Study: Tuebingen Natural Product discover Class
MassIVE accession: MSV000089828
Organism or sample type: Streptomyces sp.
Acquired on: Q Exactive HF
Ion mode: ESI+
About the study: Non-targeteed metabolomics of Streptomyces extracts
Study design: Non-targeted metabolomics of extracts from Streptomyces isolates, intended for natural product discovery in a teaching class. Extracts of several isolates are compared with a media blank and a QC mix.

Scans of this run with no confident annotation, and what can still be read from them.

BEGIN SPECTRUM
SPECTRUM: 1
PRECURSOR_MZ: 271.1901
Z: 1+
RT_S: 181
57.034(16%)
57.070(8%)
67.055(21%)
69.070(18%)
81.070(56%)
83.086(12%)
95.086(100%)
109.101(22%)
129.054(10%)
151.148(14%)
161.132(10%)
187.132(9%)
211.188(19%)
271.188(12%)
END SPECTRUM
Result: Ion C15H27O4+, likely [M+H]+ of C15H26O4; structure open.
Peak assignments: 57.034: C3H5O+ | 57.070: C4H9+ | 67.055: C5H7+ | 69.070: C5H9+ | 81.070: C6H9+ | 83.086: C6H11+ | 95.086: C7H11+ | 109.101: C8H13+ | 129.054: C6H9O3+ | 151.148: C11H19+ | 161.132: C12H17+ | 271.188: C15H27O4+ precursor

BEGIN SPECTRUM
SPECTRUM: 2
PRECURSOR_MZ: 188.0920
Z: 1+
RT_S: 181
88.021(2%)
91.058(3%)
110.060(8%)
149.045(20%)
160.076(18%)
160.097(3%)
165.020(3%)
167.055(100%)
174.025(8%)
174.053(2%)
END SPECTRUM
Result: Likely siloxane background ion.

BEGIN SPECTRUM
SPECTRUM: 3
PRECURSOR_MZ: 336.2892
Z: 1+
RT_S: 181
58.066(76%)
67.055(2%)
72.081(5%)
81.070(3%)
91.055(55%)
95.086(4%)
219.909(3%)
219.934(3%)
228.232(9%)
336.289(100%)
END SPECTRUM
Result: Ion C21H38NO2+, likely [M]+ of C21H38NO2; structure open.
Chance of each structure for C21H38NO2 [M]+: C[N+](C)(CCCCCCCCCCC(O)CO)Cc1ccccc1 (in silico) (12%) | C[N+](C)(Cc1ccccc1)CC(O)CCCCCCCCCCO (in silico) (3%) | none of these (85%)
Peak assignments: 58.066: C3H8N+ | 72.081: C4H10N+ | 91.055: C7H7+ | 95.086: C7H11+ | 228.232: C14H30NO+ | 336.289: C21H38NO2+ precursor

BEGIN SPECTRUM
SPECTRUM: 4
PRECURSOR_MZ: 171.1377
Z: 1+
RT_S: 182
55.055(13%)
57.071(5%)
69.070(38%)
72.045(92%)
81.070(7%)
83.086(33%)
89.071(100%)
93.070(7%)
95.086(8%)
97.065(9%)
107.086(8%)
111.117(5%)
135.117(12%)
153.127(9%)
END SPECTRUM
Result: Ion C10H19O2+, likely [M+H]+ of C10H18O2; structure open.

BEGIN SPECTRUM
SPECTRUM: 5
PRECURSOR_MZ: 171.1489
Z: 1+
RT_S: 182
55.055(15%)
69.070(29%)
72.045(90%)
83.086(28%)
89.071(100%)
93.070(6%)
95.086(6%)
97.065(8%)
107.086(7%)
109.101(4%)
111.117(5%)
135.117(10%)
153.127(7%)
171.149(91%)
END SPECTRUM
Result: Tentatively 3-Cyclohexyl-1,1-dimethylurea, CN(C)C(=O)NC1CCCCC1 or a related isomer (C9H18N2O, [M+H]+).
Chance of each structure for C9H18N2O [M+H]+: 3-Cyclohexyl-1,1-dimethylurea, CN(C)C(=O)NC1CCCCC1 (30%) | none of these (70%)
Peak assignments: 55.055: C4H7+ | 69.070: C5H9+ | 72.045: C3H6NO+ (C6H13N lost) | 83.086: C6H11+ (C3H8N2O lost) | 89.071: C3H9N2O+ (C6H10 lost) | 93.070: C7H9+ (C2H10N2O lost) | 95.086: C7H11+ (C2H8N2O lost) | 97.065: C6H9O+ (C3H10N2 lost) | 107.086: C8H11+ (CH8N2O lost) | 111.117: C8H15+ (CH4N2O lost) | 171.149: C9H19N2O+ precursor

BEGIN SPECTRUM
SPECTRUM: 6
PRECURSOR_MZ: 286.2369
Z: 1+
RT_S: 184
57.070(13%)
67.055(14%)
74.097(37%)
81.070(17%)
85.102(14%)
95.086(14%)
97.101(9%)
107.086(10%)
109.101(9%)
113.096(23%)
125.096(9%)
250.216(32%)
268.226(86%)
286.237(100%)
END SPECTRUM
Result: Ion formula C16H32NO3+; adduct and structure open.
Peak assignments: 57.070: C4H9+ | 67.055: C5H7+ | 74.097: C4H12N+ | 81.070: C6H9+ | 85.102: C6H13+ | 95.086: C7H11+ | 97.101: C7H13+ | 107.086: C8H11+ | 109.101: C8H13+ | 113.096: C7H13O+ | 125.096: C8H13O+ | 286.237: C16H32NO3+ precursor

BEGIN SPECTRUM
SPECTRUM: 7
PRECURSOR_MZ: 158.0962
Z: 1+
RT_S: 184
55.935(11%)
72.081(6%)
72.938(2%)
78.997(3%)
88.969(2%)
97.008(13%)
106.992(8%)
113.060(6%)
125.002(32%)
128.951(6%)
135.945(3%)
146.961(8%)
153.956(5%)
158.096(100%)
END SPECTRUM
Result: No annotation.

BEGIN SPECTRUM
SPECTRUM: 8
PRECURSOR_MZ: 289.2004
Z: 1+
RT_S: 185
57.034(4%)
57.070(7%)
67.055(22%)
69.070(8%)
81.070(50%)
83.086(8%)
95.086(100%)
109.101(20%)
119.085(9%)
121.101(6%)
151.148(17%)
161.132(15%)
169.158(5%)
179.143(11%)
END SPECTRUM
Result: Ion C15H29O5+, likely [M+H]+ of C15H28O5; structure open.
Peak assignments: 57.034: C3H5O+ | 57.070: C4H9+ | 67.055: C5H7+ | 69.070: C5H9+ | 81.070: C6H9+ | 83.086: C6H11+ | 95.086: C7H11+ | 109.101: C8H13+ | 119.085: C9H11+ | 121.101: C9H13+ | 151.148: C11H19+ | 161.132: C12H17+ | 169.158: C11H21O+ | 179.143: C12H19O+

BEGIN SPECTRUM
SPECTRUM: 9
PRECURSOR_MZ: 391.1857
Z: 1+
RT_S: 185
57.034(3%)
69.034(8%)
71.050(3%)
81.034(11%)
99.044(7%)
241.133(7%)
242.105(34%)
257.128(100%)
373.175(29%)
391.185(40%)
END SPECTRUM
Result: Ion C20H27N2O6+, likely [M+H]+ of C20H26N2O6; structure open.
Peak assignments: 69.034: C4H5O+ | 81.034: C5H5O+ | 99.044: C5H7O2+ | 241.133: C15H17N2O+ | 242.105: C14H14N2O2+• | 257.128: C15H17N2O2+ | 391.185: C20H27N2O6+ precursor

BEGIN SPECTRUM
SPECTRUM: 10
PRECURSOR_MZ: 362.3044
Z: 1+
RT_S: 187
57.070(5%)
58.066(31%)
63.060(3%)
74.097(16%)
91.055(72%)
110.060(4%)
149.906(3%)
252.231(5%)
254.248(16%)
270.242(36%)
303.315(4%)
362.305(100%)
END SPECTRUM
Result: Likely C[N+](C)(CCCCCCCCCCCCCC(=O)O)Cc1ccccc1 or a close isomer (C23H40NO2, [M]+).
Chance of each structure for C23H40NO2 [M]+: C[N+](C)(CCCCCCCCCCCCCC(=O)O)Cc1ccccc1 (77%) | none of these (23%)
Peak assignments: 57.070: C4H9+ | 58.066: C3H8N+ | 74.097: C4H12N+ | 91.055: C7H7+ | 110.060: C6H8NO+ | 254.248: C16H32NO+ | 362.305: C23H40NO2+ precursor

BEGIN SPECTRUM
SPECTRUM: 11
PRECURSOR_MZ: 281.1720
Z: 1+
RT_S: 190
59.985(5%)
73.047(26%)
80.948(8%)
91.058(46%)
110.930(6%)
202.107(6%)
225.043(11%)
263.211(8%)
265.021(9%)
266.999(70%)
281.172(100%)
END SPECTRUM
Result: Likely siloxane background ion.

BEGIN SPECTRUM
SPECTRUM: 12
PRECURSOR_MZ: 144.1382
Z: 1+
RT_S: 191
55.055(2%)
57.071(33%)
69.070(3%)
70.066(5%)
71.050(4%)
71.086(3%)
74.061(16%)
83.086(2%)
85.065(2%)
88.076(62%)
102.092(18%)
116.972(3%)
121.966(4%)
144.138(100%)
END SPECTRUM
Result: Ion C8H18NO+, likely [M+H]+ of C8H17NO; structure open.
Peak assignments: 57.071: C4H9+ (C4H9NO lost) | 69.070: C5H9+ (C3H9NO lost) | 70.066: C4H8N+ (C4H10O lost) | 71.050: C4H7O+ (C4H11N lost) | 71.086: C5H11+ (C3H7NO lost) | 74.061: C3H8NO+ (C5H10 lost) | 88.076: C4H10NO+ (C4H8 lost) | 102.092: C5H12NO+ (C3H6 lost) | 144.138: C8H18NO+ precursor

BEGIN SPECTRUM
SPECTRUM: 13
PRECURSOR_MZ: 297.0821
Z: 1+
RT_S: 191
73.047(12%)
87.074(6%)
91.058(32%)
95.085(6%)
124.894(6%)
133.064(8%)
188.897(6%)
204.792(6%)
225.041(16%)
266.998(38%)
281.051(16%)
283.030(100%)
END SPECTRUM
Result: Reads as iron adduct ion (FeC10H25O4S+).

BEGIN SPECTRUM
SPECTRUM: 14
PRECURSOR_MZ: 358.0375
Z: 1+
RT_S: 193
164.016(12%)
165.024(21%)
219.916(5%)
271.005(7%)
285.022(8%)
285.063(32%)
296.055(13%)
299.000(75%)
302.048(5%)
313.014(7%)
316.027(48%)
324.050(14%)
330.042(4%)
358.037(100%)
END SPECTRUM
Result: Precursor loses H2S to 324.050, C2H2O to 316.027.

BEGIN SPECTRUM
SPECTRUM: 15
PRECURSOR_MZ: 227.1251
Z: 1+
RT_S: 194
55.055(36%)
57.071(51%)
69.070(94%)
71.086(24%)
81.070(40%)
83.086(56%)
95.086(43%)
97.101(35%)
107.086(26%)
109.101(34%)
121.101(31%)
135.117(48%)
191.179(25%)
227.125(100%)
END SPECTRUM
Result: Low-mass fragments fit 97.101 C7H13+, 83.086 C6H11+, 71.086 C5H11+, 69.070 C5H9+.
